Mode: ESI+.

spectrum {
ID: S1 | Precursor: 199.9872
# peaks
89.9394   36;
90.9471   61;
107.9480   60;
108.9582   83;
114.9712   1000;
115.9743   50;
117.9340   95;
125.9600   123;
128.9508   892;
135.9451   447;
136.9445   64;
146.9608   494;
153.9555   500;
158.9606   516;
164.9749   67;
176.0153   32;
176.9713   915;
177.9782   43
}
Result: Reads as inorganic or metal-containing ion. Confidence 0.80. Retention 781 s.

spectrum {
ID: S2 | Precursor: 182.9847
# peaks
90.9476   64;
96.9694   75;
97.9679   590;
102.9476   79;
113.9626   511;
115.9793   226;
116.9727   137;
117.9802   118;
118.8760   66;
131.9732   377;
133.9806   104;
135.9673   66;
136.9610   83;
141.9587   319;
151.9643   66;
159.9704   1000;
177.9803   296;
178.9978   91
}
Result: Reads as inorganic or metal-containing ion. Confidence 0.80. Retention 772 s.

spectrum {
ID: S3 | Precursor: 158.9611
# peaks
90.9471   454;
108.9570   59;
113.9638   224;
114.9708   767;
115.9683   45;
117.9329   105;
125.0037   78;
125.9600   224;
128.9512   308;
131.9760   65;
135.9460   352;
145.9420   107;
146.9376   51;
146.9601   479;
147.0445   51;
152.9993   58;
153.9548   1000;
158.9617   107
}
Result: Reads as inorganic or metal-containing ion. Confidence 0.80. Retention 779 s.

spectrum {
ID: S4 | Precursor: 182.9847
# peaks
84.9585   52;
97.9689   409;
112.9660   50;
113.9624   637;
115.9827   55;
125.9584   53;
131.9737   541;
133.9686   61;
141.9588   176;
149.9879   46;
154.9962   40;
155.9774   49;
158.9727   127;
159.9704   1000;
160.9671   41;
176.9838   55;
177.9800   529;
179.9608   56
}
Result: Reads as inorganic or metal-containing ion. Confidence 0.80. Retention 772 s.

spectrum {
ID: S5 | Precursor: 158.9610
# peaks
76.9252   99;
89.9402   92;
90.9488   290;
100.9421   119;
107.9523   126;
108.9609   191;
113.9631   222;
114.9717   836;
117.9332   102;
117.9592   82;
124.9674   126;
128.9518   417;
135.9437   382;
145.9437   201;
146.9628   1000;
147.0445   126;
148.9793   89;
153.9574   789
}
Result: Reads as inorganic or metal-containing ion. Confidence 0.80. Retention 770 s.

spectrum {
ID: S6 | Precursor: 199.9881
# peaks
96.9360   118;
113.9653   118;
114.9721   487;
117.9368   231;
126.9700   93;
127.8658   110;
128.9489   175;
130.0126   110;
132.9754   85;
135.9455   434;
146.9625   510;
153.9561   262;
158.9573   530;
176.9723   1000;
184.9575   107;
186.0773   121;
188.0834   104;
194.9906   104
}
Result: Reads as inorganic or metal-containing ion. Confidence 0.80. Retention 770 s.

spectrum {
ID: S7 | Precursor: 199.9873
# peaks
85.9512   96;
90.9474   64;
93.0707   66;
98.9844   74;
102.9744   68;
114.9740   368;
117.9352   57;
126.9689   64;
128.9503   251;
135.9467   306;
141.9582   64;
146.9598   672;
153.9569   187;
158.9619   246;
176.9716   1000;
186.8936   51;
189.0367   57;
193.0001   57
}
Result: Reads as inorganic or metal-containing ion. Confidence 0.80. Retention 772 s.

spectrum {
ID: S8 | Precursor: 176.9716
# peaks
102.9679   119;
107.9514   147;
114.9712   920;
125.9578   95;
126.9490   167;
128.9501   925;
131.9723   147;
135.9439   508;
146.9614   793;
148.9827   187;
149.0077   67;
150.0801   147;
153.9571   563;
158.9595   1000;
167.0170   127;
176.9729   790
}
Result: Reads as inorganic or metal-containing ion. Confidence 0.80. Retention 780 s.

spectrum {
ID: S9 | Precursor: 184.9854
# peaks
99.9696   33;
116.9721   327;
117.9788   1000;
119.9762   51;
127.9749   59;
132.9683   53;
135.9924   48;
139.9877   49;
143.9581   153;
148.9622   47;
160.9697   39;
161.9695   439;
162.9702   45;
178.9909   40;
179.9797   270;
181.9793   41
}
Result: Reads as inorganic or metal-containing ion. Confidence 0.80. Retention 763 s.

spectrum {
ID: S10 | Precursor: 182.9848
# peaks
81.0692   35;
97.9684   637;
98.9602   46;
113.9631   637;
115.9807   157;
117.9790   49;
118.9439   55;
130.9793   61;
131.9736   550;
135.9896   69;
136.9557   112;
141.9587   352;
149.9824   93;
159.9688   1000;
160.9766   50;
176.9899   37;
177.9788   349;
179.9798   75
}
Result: Reads as inorganic or metal-containing ion. Confidence 0.80. Retention 761 s.

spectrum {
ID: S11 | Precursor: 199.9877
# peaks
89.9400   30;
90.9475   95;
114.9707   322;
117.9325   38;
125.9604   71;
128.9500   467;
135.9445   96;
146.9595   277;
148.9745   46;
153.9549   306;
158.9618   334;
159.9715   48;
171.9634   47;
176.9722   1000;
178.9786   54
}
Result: Reads as inorganic or metal-containing ion. Confidence 0.80. Retention 779 s.

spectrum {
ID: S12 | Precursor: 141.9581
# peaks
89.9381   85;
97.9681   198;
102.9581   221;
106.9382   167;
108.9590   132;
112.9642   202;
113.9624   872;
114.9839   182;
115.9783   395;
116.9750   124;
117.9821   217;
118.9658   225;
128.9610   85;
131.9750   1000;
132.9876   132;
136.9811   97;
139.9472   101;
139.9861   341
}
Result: Reads as inorganic or metal-containing ion. Confidence 0.65. Retention 765 s.

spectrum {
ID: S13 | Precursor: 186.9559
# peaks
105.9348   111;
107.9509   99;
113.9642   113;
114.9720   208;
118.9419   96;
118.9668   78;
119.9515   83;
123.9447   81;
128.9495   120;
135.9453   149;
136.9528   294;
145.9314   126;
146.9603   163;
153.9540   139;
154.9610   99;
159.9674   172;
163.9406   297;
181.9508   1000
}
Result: Reads as inorganic or metal-containing ion. Confidence 0.80. Retention 780 s.

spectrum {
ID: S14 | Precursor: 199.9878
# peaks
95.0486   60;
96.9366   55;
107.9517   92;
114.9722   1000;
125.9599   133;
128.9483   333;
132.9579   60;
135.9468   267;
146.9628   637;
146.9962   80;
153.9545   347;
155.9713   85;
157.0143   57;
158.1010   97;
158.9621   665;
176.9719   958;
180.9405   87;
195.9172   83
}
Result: Reads as inorganic or metal-containing ion. Confidence 0.80. Retention 771 s.

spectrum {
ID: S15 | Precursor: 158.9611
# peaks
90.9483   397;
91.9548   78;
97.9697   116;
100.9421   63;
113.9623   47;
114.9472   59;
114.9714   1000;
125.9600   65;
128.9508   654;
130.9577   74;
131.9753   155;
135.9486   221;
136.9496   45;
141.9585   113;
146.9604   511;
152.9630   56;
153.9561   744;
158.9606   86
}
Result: Reads as inorganic or metal-containing ion. Confidence 0.80. Retention 779 s.

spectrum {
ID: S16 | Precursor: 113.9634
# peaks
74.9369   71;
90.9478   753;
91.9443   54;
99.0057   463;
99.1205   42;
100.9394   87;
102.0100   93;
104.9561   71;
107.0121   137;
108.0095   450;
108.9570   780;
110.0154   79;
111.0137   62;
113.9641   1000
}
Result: Reads as inorganic or metal-containing ion. Confidence 0.80. Retention 763 s.

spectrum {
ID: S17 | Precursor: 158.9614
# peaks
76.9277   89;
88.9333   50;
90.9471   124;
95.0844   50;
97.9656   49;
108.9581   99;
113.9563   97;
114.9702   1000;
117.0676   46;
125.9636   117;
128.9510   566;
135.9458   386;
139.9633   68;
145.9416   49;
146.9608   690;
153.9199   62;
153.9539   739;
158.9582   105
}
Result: Reads as inorganic or metal-containing ion. Confidence 0.80. Retention 777 s.

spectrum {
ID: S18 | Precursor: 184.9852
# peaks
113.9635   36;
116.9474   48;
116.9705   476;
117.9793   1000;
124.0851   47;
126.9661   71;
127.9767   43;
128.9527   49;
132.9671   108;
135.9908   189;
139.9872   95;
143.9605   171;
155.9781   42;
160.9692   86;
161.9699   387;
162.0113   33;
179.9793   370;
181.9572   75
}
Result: Reads as inorganic or metal-containing ion. Confidence 0.80. Retention 767 s.

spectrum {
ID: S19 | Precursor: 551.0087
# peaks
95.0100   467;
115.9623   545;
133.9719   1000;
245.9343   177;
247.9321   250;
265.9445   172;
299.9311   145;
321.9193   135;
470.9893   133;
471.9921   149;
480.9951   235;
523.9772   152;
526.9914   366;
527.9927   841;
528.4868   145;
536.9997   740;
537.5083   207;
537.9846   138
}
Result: Reads as inorganic or metal-containing ion. Confidence 0.65. Retention 769 s.

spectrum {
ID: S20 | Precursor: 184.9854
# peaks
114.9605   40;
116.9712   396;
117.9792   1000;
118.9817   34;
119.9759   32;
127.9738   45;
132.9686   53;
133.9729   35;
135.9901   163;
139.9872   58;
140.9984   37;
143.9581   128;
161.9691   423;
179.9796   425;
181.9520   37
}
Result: Reads as inorganic or metal-containing ion. Confidence 0.80. Retention 765 s.

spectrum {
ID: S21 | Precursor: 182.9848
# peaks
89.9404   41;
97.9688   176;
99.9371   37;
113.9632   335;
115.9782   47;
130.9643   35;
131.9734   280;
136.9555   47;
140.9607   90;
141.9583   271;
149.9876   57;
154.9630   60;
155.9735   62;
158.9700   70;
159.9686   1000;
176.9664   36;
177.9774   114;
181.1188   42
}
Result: Reads as inorganic or metal-containing ion. Confidence 0.80. Retention 773 s.

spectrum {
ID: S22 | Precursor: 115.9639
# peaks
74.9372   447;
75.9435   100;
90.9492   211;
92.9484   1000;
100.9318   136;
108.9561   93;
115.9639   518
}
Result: Reads as inorganic or metal-containing ion. Confidence 0.80. Retention 766 s.

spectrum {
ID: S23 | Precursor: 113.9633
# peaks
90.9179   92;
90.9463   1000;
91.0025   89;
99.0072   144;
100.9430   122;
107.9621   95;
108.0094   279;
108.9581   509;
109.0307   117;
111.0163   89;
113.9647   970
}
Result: Reads as inorganic or metal-containing ion. Confidence 0.80. Retention 761 s.

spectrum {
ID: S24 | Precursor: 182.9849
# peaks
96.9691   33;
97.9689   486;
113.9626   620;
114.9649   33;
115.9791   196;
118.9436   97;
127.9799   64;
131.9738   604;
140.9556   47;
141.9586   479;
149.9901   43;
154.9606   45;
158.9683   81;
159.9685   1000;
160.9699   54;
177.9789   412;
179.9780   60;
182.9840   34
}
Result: Reads as inorganic or metal-containing ion. Confidence 0.80. Retention 760 s.

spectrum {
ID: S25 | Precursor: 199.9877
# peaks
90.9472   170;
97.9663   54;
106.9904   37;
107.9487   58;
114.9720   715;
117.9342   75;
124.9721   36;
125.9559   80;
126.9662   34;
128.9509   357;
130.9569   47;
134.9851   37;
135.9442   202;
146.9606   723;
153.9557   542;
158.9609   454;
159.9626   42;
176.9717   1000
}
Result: Reads as inorganic or metal-containing ion. Confidence 0.80. Retention 780 s.

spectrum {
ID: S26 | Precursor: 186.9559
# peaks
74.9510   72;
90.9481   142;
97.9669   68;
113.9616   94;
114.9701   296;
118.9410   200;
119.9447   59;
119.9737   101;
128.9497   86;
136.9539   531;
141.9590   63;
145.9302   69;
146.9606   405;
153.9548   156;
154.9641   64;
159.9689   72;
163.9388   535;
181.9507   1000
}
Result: Reads as inorganic or metal-containing ion. Confidence 0.80. Retention 779 s.

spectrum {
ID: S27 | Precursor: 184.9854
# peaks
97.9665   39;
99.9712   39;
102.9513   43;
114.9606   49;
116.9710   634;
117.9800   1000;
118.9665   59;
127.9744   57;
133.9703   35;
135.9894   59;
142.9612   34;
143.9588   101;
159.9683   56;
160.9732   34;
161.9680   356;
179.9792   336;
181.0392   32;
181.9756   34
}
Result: Reads as inorganic or metal-containing ion. Confidence 0.80. Retention 763 s.

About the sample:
Organism or sample type: Homo sapiens
MS platform: maXis
Material: feces (swab extract)
Extract: 90% ethanol-water
Study: AMG Veg 500 09222016
Tags: fecal, American Gut, plant eaters
Repository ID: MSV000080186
